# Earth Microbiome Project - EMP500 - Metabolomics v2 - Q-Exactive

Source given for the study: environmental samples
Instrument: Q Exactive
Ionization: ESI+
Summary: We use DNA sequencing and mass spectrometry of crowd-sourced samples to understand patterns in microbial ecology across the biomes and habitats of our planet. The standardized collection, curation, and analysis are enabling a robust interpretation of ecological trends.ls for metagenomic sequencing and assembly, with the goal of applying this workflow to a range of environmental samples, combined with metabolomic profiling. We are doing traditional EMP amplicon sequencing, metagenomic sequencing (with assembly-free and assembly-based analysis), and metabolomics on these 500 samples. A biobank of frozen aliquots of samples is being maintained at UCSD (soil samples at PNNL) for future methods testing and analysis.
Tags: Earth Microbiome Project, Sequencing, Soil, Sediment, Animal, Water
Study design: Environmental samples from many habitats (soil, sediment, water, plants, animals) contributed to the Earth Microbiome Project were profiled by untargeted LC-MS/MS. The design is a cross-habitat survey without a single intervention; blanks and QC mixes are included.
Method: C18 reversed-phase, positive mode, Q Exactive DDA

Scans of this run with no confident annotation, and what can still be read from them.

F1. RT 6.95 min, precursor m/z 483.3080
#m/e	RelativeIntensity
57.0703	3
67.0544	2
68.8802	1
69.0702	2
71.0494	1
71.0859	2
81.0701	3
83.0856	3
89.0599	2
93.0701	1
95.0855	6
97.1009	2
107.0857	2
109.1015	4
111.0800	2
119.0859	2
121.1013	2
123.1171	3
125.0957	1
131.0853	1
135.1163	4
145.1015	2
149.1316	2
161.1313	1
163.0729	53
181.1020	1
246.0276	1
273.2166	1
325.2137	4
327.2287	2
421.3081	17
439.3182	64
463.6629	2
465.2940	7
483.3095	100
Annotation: Ion C28H44NaO5+, likely [M+Na]+ of C28H44O5; structure open. Estimated probability 0.90.
Assigned peaks: 81.0701 C6H9+; 95.0855 C7H11+; 109.1015 C8H13+; 123.1171 C9H15+; 163.0729 C8H12NaO2+; 325.2137 C20H30NaO2+; 421.3081 C27H42NaO2+ (CH2O3 lost); 439.3182 C27H44NaO3+ (CO2 lost); 483.3095 precursor

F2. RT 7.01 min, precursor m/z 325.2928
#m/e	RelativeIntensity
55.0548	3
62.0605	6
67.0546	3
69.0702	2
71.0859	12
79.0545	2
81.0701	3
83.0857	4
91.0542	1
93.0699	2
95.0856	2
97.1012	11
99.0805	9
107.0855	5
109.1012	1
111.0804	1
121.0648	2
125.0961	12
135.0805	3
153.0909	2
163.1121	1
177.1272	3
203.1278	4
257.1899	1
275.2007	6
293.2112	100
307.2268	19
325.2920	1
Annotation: Tentative composition C20H38NO2+. The selected precursor is its M+1 isotope peak.

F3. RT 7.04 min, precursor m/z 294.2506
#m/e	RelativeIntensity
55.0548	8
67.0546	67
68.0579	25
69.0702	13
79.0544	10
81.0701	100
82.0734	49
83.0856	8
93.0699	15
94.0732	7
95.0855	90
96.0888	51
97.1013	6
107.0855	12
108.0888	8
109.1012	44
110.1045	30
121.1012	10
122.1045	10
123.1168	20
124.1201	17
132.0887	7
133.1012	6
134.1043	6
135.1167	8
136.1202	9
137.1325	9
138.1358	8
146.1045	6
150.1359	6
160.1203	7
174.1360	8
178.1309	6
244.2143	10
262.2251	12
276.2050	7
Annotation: A weak lead: FA 18:3 methyl ester, C19H32O2, [M+H]+. The selected precursor is its M+1 isotope peak. Estimated probability 0.51.

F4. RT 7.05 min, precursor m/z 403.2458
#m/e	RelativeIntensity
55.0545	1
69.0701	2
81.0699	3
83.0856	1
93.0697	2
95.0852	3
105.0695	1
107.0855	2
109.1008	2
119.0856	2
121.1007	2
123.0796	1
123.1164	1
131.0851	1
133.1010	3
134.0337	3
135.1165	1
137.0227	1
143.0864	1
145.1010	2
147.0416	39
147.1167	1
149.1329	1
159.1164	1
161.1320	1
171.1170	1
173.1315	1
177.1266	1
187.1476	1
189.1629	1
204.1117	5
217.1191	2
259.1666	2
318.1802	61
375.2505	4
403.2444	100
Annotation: Tentative composition C22H36NaO5+. This ion alone may not settle the call. Estimated probability 0.70.
Assigned peaks: 81.0699 C6H9+; 95.0852 C7H11+; 109.1008 C8H13+; 147.0416 C7H8NaO2+; 318.1802 C17H27NaO4+•; 375.2505 C21H36NaO4+ (CO lost); 403.2444 precursor

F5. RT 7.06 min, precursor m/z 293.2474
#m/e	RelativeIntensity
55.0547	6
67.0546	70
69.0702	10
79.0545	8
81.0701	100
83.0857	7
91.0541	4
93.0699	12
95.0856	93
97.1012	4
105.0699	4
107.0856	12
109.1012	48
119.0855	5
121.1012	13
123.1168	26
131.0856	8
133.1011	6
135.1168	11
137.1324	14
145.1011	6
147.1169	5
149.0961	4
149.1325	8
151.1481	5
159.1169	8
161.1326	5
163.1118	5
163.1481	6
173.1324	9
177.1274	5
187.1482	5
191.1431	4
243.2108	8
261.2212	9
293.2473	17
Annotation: A weak lead: FA 18:3 methyl ester, C19H32O2, [M+H]+. Estimated probability 0.59.
Assigned peaks: 55.0547 C4H7+; 67.0546 C5H7+; 69.0702 C5H9+; 79.0545 C6H7+; 81.0701 C6H9+; 83.0857 C6H11+; 93.0699 C7H9+; 95.0856 C7H11+; 97.1012 C7H13+; 107.0856 C8H11+; 109.1012 C8H13+; 119.0855 C9H11+; 123.1168 C9H15+; 131.0856 C10H11+; 137.1324 C10H17+; 145.1011 C11H13+; 149.1325 C11H17+; 151.1481 C11H19+; 159.1169 C12H15+; 161.1326 C12H17+; 163.1118 C11H15O+; 163.1481 C12H19+; 177.1274 C12H17O+; 243.2108 C18H27+ (CH6O2 lost); 261.2212 C18H29O+ (CH4O lost); 293.2473 precursor

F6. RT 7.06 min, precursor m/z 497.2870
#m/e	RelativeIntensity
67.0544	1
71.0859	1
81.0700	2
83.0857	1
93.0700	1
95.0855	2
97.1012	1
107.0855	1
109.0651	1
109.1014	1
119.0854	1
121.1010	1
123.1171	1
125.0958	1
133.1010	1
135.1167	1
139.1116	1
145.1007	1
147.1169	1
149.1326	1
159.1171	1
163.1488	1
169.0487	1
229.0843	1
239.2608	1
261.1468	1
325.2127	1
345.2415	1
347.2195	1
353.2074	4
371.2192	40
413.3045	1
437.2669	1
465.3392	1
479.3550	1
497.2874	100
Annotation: Ion C28H42NaO6+, likely [M+Na]+ of C28H42O6; structure open. Estimated probability 0.83.
Assigned peaks: 81.0700 C6H9+; 95.0855 C7H11+; 371.2192 C21H32NaO4+; 497.2874 precursor

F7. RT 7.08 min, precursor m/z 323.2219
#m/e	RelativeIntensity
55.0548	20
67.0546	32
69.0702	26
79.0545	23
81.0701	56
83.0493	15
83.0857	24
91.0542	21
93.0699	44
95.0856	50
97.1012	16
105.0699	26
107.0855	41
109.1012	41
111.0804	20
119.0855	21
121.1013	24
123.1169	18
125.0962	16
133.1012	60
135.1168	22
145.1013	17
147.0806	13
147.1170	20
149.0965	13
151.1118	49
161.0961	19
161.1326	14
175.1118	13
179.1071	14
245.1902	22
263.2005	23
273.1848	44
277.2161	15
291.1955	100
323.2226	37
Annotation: A weak lead: FA 18:4;O2 methyl ester, C19H30O4, [M+H]+. Estimated probability 0.51.
Assigned peaks: 55.0548 C4H7+; 67.0546 C5H7+; 69.0702 C5H9+; 79.0545 C6H7+; 81.0701 C6H9+; 83.0493 C5H7O+; 83.0857 C6H11+; 91.0542 C7H7+; 93.0699 C7H9+; 95.0856 C7H11+; 97.1012 C7H13+; 105.0699 C8H9+; 107.0855 C8H11+; 109.1012 C8H13+; 111.0804 C7H11O+; 119.0855 C9H11+; 123.1169 C9H15+; 125.0962 C8H13O+; 145.1013 C11H13+; 147.0806 C10H11O+; 149.0965 C10H13O+; 151.1118 C10H15O+; 161.0961 C11H13O+; 161.1326 C12H17+; 175.1118 C12H15O+; 179.1071 C11H15O2+; 245.1902 C17H25O+ (C2H6O3 lost); 263.2005 C17H27O2+ (C2H4O2 lost); 273.1848 C18H25O2+ (CH6O2 lost); 277.2161 C18H29O2+ (CH2O2 lost); 291.1955 C18H27O3+ (CH4O lost); 323.2226 precursor

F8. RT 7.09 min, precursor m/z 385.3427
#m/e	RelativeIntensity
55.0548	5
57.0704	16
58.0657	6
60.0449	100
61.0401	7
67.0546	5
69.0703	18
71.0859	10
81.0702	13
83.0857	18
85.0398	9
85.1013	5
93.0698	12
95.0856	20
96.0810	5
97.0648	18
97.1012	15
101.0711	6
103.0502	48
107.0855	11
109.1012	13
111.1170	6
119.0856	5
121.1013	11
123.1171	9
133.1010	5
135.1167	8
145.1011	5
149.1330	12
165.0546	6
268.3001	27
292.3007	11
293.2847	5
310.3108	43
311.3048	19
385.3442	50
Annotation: Ion C22H45N2O3+, likely [M+H]+ of C22H44N2O3; structure open. This scan alone may not settle the call. Estimated probability 0.80.
Assigned peaks: 55.0548 C4H7+; 57.0704 C4H9+; 58.0657 C3H8N+; 60.0449 C2H6NO+; 67.0546 C5H7+; 69.0703 C5H9+; 71.0859 C5H11+; 81.0702 C6H9+; 83.0857 C6H11+; 85.0398 C3H5N2O+; 85.1013 C6H13+; 93.0698 C7H9+; 95.0856 C7H11+; 96.0810 C6H10N+; 97.0648 C6H9O+; 97.1012 C7H13+; 101.0711 C4H9N2O+; 103.0502 C3H7N2O2+; 107.0855 C8H11+; 109.1012 C8H13+; 111.1170 C8H15+; 119.0856 C9H11+; 123.1171 C9H15+; 145.1011 C11H13+; 149.1330 C11H17+; 268.3001 C18H38N+; 292.3007 C20H38N+ (C2H7NO3 lost); 293.2847 C20H37O+ (C2H8N2O2 lost); 310.3108 C20H40NO+ (C2H5NO2 lost); 311.3048 C19H39N2O+ (C3H6O2 lost); 385.3442 precursor

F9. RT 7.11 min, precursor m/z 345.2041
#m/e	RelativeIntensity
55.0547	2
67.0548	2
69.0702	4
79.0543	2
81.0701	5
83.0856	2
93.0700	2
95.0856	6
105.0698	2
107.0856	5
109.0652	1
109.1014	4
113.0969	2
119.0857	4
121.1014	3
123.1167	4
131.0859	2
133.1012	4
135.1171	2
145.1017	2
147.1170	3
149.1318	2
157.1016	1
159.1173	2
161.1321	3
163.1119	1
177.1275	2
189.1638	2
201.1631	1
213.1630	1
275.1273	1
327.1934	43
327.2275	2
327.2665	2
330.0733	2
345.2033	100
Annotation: Ion C19H30NaO4+, likely [M+Na]+ of C19H30O4; structure open. Estimated probability 0.80.
Assigned peaks: 69.0702 C5H9+; 81.0701 C6H9+; 83.0856 C6H11+; 93.0700 C7H9+; 95.0856 C7H11+; 105.0698 C8H9+; 107.0856 C8H11+; 109.1014 C8H13+; 119.0857 C9H11+; 123.1167 C9H15+; 131.0859 C10H11+; 145.1017 C11H13+; 159.1173 C12H15+; 161.1321 C12H17+; 177.1275 C12H17O+; 327.1934 C19H28NaO3+ (H2O lost); 345.2033 precursor

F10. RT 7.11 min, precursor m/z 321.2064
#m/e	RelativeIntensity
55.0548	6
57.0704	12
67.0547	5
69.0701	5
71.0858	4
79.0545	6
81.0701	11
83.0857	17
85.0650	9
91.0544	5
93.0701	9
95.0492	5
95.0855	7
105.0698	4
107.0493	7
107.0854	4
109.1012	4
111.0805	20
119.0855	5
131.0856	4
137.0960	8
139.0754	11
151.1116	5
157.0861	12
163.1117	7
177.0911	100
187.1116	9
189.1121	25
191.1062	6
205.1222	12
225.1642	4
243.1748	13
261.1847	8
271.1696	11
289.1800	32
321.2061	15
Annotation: Ion C19H29O4+, likely [M+H]+ of C19H28O4; structure open. Estimated probability 0.78.
Assigned peaks: 55.0548 C4H7+; 57.0704 C4H9+; 67.0547 C5H7+; 69.0701 C5H9+; 71.0858 C5H11+; 79.0545 C6H7+; 81.0701 C6H9+; 83.0857 C6H11+; 85.0650 C5H9O+; 91.0544 C7H7+; 93.0701 C7H9+; 95.0492 C6H7O+; 95.0855 C7H11+; 107.0493 C7H7O+; 107.0854 C8H11+; 111.0805 C7H11O+; 119.0855 C9H11+; 131.0856 C10H11+; 137.0960 C9H13O+; 139.0754 C8H11O2+; 151.1116 C10H15O+; 157.0861 C8H13O3+; 163.1117 C11H15O+; 177.0911 C11H13O2+; 187.1116 C13H15O+; 189.1121 C9H17O4+; 191.1062 C12H15O2+; 205.1222 C13H17O2+; 225.1642 C17H21+ (C2H8O4 lost); 243.1748 C17H23O+ (C2H6O3 lost); 261.1847 C17H25O2+ (C2H4O2 lost); 271.1696 C18H23O2+ (CH6O2 lost); 289.1800 C18H25O3+ (CH4O lost); 321.2061 precursor

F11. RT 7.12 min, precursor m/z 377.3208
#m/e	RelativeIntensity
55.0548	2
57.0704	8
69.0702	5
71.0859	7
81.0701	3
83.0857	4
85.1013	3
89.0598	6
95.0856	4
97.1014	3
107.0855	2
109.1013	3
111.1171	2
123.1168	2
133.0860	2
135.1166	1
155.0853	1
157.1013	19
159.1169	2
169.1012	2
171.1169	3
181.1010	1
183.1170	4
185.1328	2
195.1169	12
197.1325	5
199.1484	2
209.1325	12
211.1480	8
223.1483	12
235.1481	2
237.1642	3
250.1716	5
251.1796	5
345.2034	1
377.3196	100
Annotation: Ion C28H41+, likely [M+H-2H2O]+ of C28H44O2; structure open. Estimated probability 0.73.
Assigned peaks: 55.0548 C4H7+; 57.0704 C4H9+; 69.0702 C5H9+; 71.0859 C5H11+; 81.0701 C6H9+; 83.0857 C6H11+; 85.1013 C6H13+; 95.0856 C7H11+; 97.1014 C7H13+; 107.0855 C8H11+; 109.1013 C8H13+; 111.1171 C8H15+; 123.1168 C9H15+; 155.0853 C12H11+; 157.1013 C12H13+; 159.1169 C12H15+; 169.1012 C13H13+; 171.1169 C13H15+; 181.1010 C14H13+; 183.1170 C14H15+; 185.1328 C14H17+; 195.1169 C15H15+; 197.1325 C15H17+; 199.1484 C15H19+; 209.1325 C16H17+; 211.1480 C16H19+; 223.1483 C17H19+; 235.1481 C18H19+; 237.1642 C18H21+; 250.1716 C19H22+•; 251.1796 C19H23+; 377.3196 precursor

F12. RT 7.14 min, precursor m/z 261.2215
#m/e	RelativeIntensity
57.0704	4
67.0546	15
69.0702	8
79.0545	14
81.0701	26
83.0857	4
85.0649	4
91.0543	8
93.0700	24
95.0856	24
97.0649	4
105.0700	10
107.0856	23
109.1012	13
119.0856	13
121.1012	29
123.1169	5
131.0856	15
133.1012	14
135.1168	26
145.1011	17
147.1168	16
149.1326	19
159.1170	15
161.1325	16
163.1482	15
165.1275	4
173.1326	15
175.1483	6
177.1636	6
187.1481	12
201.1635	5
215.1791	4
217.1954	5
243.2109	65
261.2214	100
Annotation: A weak lead: FA 18:3, C18H30O2, [M+H-H2O]+. Estimated probability 0.54.
Assigned peaks: 57.0704 C4H9+; 67.0546 C5H7+; 69.0702 C5H9+; 79.0545 C6H7+; 81.0701 C6H9+; 83.0857 C6H11+; 85.0649 C5H9O+; 91.0543 C7H7+; 93.0700 C7H9+; 95.0856 C7H11+; 97.0649 C6H9O+; 105.0700 C8H9+; 107.0856 C8H11+; 109.1012 C8H13+; 119.0856 C9H11+; 123.1169 C9H15+; 131.0856 C10H11+; 145.1011 C11H13+; 149.1326 C11H17+; 159.1170 C12H15+; 161.1325 C12H17+; 163.1482 C12H19+ (C6H10O lost); 165.1275 C11H17O+ (C7H12 lost); 173.1326 C13H17+ (C5H12O lost); 175.1483 C13H19+ (C5H10O lost); 177.1636 C13H21+ (C5H8O lost); 187.1481 C14H19+ (C4H10O lost); 201.1635 C15H21+ (C3H8O lost); 215.1791 C16H23+ (C2H6O lost); 217.1954 C16H25+ (C2H4O lost); 243.2109 C18H27+ (H2O lost); 261.2214 precursor

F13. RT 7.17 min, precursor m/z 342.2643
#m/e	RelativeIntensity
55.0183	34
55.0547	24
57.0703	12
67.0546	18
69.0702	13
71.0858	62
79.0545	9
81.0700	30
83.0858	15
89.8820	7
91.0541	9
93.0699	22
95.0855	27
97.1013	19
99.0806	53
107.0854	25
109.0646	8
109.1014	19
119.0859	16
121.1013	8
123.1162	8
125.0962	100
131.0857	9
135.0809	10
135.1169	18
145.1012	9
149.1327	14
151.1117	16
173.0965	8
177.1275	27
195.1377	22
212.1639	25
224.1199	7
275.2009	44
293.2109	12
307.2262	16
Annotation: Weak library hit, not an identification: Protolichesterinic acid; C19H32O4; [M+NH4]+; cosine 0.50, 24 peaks. Formula candidates: C19H36NO4+ 0.86. If C19H36NO4+: fragment formulas: 307.2262 C19H31O3+, 293.2109 C18H29O3+, 275.2009 C18H27O2+, 212.1639 C12H22NO2+, 195.1377 C12H19O2+, 177.1275 C12H17O+, 173.0965 C12H13O+, 151.1117 C10H15O+, 149.1327 C11H17+, 145.1012 C11H13+, 135.0809 C9H11O+, 131.0857 C10H11+, 125.0962 C8H13O+, 123.1162 C9H15+, 119.0859 C9H11+, 109.1014 C8H13+, 109.0646 C7H9O+, 107.0854 C8H11+, 99.0806 C6H11O+, 97.1013 C7H13+, 95.0855 C7H11+, 93.0699 C7H9+, 91.0541 C7H7+, 83.0858 C6H11+, 81.0700 C6H9+, 79.0545 C6H7+, 71.0858 C5H11+, 69.0702 C5H9+, 67.0546 C5H7+, 57.0703 C4H9+, 55.0547 C4H7+, 55.0183 C3H3O+. Losses from the precursor: H2O + NH3 to 307.2262.

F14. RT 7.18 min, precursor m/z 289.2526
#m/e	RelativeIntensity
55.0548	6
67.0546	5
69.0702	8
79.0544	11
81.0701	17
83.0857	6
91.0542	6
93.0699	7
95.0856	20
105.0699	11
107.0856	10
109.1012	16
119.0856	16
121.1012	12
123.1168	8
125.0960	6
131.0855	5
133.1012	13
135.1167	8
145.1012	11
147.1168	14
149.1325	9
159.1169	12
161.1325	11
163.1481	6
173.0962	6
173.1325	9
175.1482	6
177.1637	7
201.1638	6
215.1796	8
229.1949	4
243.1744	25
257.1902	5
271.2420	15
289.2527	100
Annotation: Composition C20H33O+; not identified further. Estimated probability 1.00.
Assigned peaks: 55.0548 C4H7+; 67.0546 C5H7+; 69.0702 C5H9+; 79.0544 C6H7+; 81.0701 C6H9+; 83.0857 C6H11+; 91.0542 C7H7+; 93.0699 C7H9+; 95.0856 C7H11+; 105.0699 C8H9+; 107.0856 C8H11+; 109.1012 C8H13+; 119.0856 C9H11+; 123.1168 C9H15+; 125.0960 C8H13O+; 131.0855 C10H11+; 145.1012 C11H13+; 149.1325 C11H17+; 159.1169 C12H15+; 161.1325 C12H17+; 163.1481 C12H19+; 173.1325 C13H17+; 175.1482 C13H19+; 177.1637 C13H21+; 201.1638 C15H21+ (C5H12O lost); 215.1796 C16H23+ (C4H10O lost); 229.1949 C17H25+ (C3H8O lost); 271.2420 C20H31+ (H2O lost); 289.2527 precursor

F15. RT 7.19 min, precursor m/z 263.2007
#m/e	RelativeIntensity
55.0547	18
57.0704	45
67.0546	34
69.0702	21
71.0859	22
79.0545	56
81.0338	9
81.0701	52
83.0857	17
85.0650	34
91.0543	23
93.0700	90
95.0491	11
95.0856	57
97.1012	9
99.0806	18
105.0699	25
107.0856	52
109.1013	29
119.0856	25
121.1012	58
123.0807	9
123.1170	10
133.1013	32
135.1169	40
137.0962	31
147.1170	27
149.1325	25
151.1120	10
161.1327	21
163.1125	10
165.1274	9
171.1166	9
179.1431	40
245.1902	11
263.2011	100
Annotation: A weak lead: FA 17:3;O, C17H28O3, [M+H-H2O]+. Estimated probability 0.55.
Assigned peaks: 55.0547 C4H7+; 57.0704 C4H9+; 67.0546 C5H7+; 69.0702 C5H9+; 71.0859 C5H11+; 79.0545 C6H7+; 81.0338 C5H5O+; 81.0701 C6H9+; 83.0857 C6H11+; 85.0650 C5H9O+; 91.0543 C7H7+; 93.0700 C7H9+; 95.0491 C6H7O+; 95.0856 C7H11+; 97.1012 C7H13+; 99.0806 C6H11O+; 105.0699 C8H9+; 107.0856 C8H11+; 109.1013 C8H13+; 119.0856 C9H11+; 123.0807 C8H11O+; 123.1170 C9H15+; 137.0962 C9H13O+; 149.1325 C11H17+; 151.1120 C10H15O+; 161.1327 C12H17+; 163.1125 C11H15O+; 165.1274 C11H17O+ (C6H10O lost); 179.1431 C12H19O+ (C5H8O lost); 245.1902 C17H25O+ (H2O lost); 263.2011 precursor

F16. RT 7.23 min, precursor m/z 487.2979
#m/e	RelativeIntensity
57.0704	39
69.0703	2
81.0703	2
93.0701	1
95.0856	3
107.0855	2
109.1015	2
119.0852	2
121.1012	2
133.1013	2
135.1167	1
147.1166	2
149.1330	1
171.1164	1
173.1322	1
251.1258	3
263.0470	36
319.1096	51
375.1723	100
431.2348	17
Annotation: [M+H]+ of C29H43O4P; best candidate, uncertain: CC(C)(C)c1cc2c(c(C(C)(C)C)c1)OP(=O)(O)Oc1c(cc(C(C)(C)C)cc1C(C)(C)C)C2. Estimated probability 0.53.
Possible structures for C29H43O4P [M+H]+ (probability): CC(C)(C)c1cc2c(c(C(C)(C)C)c1)OP(=O)(O)Oc1c(cc(C(C)(C)C)cc1C(C)(C)C)C2 53%; CC(C)(C)c1ccc2c(C(C)(C)C)c1Cc1c(C(C)(C)C)ccc(c1C(C)(C)C)OP(=O)(O)O2 4%; COP1(=O)Oc2c(cc(C(C)(C)C)cc2C(C)(C)C)-c2cc(C(C)(C)C)cc(C(C)(C)C)c2O1 4%; CC(C)(C)c1cc2c(c(C(C)(C)C)c1)Cc1c(cc(C(C)(C)C)cc1C(C)(C)C)OP(=O)(O)O2 4%; something else 35%
Assigned peaks: 57.0704 C4H9+; 263.0470 C13H12O4P+; 319.1096 C17H20O4P+; 375.1723 C21H28O4P+; 431.2348 C25H36O4P+ (C4H8 lost)
